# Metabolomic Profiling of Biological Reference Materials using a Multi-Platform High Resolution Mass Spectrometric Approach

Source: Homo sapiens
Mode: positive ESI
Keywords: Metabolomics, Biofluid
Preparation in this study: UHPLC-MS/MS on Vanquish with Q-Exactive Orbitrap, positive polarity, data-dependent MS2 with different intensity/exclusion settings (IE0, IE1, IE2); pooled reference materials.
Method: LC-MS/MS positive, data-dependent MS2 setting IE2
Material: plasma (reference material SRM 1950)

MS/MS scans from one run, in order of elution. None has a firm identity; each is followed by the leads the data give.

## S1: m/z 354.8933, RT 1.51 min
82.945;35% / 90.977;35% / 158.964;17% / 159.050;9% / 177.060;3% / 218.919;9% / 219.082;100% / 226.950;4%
Likely inorganic or metal-containing ion.

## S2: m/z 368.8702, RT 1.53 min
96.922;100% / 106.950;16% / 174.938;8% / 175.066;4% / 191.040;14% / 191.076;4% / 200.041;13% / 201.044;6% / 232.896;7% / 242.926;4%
Reads as salt cluster ion (C4O4ClF6Na3K+).

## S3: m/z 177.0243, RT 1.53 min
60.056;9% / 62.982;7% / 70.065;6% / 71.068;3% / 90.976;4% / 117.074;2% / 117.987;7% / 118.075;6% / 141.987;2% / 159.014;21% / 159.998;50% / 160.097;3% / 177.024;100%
Neutral losses: NH3 to 159.998, H2O to 159.014. Candidate ion formulas, none certain: C4H6FN4OS+ (score 0.81, explains 51%). The first would be C4H5FN4OS as [M+H]+.

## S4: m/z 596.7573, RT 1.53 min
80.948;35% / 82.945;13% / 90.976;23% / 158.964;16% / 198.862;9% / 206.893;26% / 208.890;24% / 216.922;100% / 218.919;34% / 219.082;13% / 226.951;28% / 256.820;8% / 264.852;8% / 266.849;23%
Likely inorganic or metal-containing ion.

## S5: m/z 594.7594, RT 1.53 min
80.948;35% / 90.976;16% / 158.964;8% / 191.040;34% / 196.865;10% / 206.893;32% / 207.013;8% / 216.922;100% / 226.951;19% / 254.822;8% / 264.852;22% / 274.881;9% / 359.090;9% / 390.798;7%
Likely inorganic or metal-containing ion.

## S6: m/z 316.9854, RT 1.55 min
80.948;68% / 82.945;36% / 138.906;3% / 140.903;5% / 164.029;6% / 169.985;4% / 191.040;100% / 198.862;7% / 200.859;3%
Likely inorganic or metal-containing ion.

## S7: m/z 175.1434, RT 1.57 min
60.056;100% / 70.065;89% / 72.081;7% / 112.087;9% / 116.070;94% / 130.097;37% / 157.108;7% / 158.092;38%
Neutral losses: C3H9N to 116.070. Ion formula C8H19N2O2+; adduct and structure open. A better scan would help confirm this.

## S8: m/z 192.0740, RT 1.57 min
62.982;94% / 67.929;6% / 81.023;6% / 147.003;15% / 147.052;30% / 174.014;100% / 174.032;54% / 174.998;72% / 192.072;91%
Neutral losses: CH3NO to 147.052. Ion formula C7H11N3NaO2+; adduct and structure open. This ion alone may not settle the call.
